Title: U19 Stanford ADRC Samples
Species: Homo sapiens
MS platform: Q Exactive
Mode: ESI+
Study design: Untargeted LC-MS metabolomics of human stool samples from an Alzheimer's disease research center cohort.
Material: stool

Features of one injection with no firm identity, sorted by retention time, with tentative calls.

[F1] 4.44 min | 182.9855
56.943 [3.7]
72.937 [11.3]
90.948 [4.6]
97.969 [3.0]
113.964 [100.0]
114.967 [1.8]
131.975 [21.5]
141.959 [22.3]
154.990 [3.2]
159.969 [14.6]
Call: Likely inorganic or metal-containing ion.

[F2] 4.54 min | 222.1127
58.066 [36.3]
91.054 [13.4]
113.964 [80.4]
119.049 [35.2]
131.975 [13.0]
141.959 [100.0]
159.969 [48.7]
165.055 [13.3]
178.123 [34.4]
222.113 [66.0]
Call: Tentative composition C12H16NO3+. Much of the strong signal is not assigned to this ion.

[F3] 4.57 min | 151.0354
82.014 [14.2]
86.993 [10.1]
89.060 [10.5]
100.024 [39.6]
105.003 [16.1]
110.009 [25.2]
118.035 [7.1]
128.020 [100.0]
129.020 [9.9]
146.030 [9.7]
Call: Probably not a sample metabolite as such: magnesium adduct ion, MgC5H7N2O2+.

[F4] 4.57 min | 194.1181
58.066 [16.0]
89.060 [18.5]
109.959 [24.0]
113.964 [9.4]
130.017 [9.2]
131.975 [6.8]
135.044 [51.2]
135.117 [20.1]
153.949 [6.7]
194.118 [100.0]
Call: Tentative composition C11H16NO2+.
Peaks: 58.066 = C3H8N+; 135.044 = C8H7O2+; 135.117 = C10H15+; 194.118 = C11H16NO2+ (precursor)
Possible structures (probability): (4-carboxyphenyl)methyl-trimethylazanium, C[N+](C)(C)Cc1ccc(C(=O)O)cc1 as [M]+, p=0.24; 1,3-Benzodioxolylbutanamine, CCC(N)Cc1ccc2c(c1)OCO2 as [M+H]+, p=0.08; none of these, p=0.68

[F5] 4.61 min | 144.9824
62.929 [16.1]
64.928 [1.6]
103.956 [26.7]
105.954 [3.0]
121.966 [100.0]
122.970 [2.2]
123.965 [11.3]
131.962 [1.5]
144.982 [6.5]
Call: Likely inorganic or metal-containing ion.

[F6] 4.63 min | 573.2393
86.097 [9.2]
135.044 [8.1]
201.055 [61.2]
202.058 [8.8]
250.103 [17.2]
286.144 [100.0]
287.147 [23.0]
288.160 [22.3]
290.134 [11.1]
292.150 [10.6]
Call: Ion C33H34FN2O6+, likely [M+H]+ of C33H33FN2O6; structure open. This scan alone may not settle the call.
Peaks: 86.097 = C5H12N+; 135.044 = C8H7O2+; 250.103 = C17H13FN+; 286.144 = C17H20NO3+; 290.134 = C20H17FN+; 292.150 = C20H19FN+

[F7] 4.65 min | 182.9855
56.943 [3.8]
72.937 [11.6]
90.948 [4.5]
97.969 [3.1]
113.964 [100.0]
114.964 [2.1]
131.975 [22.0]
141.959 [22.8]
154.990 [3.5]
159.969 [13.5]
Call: Likely inorganic or metal-containing ion.

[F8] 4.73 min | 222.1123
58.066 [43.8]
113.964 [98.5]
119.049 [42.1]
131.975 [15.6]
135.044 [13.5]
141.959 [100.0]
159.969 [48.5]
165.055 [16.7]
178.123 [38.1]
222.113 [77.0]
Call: Tentative composition C12H16NO3+. Much of the strong signal is not assigned to this ion.
